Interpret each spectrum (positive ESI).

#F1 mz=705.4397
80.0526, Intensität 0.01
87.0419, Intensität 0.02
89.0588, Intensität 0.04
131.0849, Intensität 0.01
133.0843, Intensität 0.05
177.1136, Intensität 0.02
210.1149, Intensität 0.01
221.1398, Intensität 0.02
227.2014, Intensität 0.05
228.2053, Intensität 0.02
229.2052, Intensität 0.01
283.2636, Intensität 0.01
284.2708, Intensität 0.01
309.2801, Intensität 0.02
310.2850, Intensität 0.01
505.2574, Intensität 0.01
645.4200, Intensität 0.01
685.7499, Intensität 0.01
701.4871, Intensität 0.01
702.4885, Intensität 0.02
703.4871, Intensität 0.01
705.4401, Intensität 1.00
Composition C34H66NaO13+; not identified further. This scan alone may not settle the call. Retention time: 6.7 min.

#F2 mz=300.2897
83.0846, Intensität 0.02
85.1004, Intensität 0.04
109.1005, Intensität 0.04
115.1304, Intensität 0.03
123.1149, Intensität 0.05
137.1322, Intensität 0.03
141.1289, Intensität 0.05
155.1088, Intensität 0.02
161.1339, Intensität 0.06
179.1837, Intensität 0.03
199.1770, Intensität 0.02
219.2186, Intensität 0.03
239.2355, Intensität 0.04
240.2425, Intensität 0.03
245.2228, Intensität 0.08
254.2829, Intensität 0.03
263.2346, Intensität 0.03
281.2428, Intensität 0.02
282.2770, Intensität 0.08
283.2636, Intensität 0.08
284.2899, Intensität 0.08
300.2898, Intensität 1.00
Composition C18H38NO2+; not identified further. Retention time: 6.7 min.

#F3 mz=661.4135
80.0548, Intensität 0.02
85.1002, Intensität 0.02 = C6H13+
87.0420, Intensität 0.03
89.0588, Intensität 0.11 = C4H9O2+
102.0670, Intensität 0.02
117.0911, Intensität 0.01 = C6H13O2+
133.0851, Intensität 0.05 = C6H13O3+
155.0984, Intensität 0.02
166.0910, Intensität 0.01
177.1114, Intensität 0.06
221.1372, Intensität 0.04 = C10H21O5+
227.2001, Intensität 0.03 = C14H27O2+
228.2039, Intensität 0.02
232.1277, Intensität 0.01
254.1438, Intensität 0.02
283.2645, Intensität 0.02
309.2744, Intensität 0.02
585.3658, Intensität 0.03
601.3915, Intensität 0.02 = C32H57O10+ (C2H4O2 lost)
658.4692, Intensität 0.03
659.4490, Intensität 0.02
661.4131, Intensität 1.00 = C34H61O12+ (precursor)
Tentative composition C34H61O12+. This scan alone may not settle the call. Confidence 0.75. Retention time: 6.7 min.
Possible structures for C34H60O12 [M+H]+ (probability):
CCCCCCCOCCOCCOCCOCCOCCOCCOCCOCCOCCOCCOc1ccc(C=O)cc1 (10%)
CCCCCCCC(=O)OCCOCCOCCOCCOCCOCCOCCOCCOCCOCCOc1ccccc1 (5%)
CCCCCCC(=O)OCCOCCOCCOCCOCCOCCOCCOCCOCCOCCOCc1ccccc1 (4%)
CCCCC(CC)C(=O)OCCOCCOCCOCCOCCOCCOCCOCCOCCOCCOc1ccccc1 (3%)
something else (78%)

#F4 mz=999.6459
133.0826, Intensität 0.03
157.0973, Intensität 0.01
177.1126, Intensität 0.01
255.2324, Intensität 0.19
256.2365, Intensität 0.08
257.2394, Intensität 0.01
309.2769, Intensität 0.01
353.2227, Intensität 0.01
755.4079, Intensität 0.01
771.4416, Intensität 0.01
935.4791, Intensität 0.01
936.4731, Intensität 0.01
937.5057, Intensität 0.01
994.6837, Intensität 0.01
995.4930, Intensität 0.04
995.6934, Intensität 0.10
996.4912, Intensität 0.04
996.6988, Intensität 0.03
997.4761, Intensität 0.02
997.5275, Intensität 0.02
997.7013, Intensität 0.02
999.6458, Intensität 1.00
Tentative composition C48H96NaO19+. Another ion of the same compound would help confirm this. Retention time: 6.7 min.

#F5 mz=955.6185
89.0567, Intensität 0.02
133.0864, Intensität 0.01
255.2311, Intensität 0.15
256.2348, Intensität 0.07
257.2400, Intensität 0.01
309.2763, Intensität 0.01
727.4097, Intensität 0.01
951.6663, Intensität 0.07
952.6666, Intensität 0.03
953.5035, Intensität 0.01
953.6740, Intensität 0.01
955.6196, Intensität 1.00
Composition C46H92NaO18+; not identified further. Another ion of the same compound would help confirm this. Retention time: 6.7 min.

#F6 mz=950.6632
89.0580, Intensität 0.09
133.0859, Intensität 0.10 = C6H13O3+
177.1112, Intensität 0.06
255.2319, Intensität 1.00 = C16H31O2+
256.2353, Intensität 0.16
950.6647, Intensität 0.36 = C46H96NO18+ (precursor)
Likely CCCCCCCCCCCCCC(=O)OCCOCCOCCOCCOCCOCCOCCOCCOCCOCCOCCOCCOCCOCCOCCOCCO or a close isomer (C46H92O18, [M+NH4]+). Confidence 0.74. Retention time: 6.7 min.
Possible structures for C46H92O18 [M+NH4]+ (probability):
CCCCCCCCCCCCCC(=O)OCCOCCOCCOCCOCCOCCOCCOCCOCCOCCOCCOCCOCCOCCOCCOCCO (74%)
something else (26%)

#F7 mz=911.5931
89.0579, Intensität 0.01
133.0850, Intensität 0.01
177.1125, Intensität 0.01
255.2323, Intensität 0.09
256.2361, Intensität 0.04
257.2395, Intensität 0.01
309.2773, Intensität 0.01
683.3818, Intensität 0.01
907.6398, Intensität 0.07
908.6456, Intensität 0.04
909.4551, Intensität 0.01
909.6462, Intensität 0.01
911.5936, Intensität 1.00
Tentative composition C44H88NaO17+. Retention time: 6.7 min.

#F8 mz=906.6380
89.0579, Intensität 0.08
133.0858, Intensität 0.09 = C6H13O3+
255.2320, Intensität 1.00 = C16H31O2+
256.2355, Intensität 0.15
906.6374, Intensität 0.35 = C44H92NO17+ (precursor)
Likely CCCCCCCCCCCCCC(=O)OCCOCCOCCOCCOCCOCCOCCOCCOCCOCCOCCOCCOCCOCCOCCO or a close isomer (C44H88O17, [M+NH4]+). Confidence 0.78. Retention time: 6.7 min.
Possible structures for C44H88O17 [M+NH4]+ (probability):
CCCCCCCCCCCCCC(=O)OCCOCCOCCOCCOCCOCCOCCOCCOCCOCCOCCOCCOCCOCCOCCO (78%)
something else (22%)

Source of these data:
Organism: Homo sapiens
MS platform: maXis impact HD
Preparation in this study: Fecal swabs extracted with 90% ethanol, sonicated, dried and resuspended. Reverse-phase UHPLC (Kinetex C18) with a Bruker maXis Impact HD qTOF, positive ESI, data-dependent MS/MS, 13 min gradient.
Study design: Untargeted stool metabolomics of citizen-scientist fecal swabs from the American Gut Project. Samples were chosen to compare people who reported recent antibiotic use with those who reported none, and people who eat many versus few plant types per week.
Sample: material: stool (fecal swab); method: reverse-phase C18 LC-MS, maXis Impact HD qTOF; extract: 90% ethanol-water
Dataset: American Gut Phase 1 - Metabolomics
Repository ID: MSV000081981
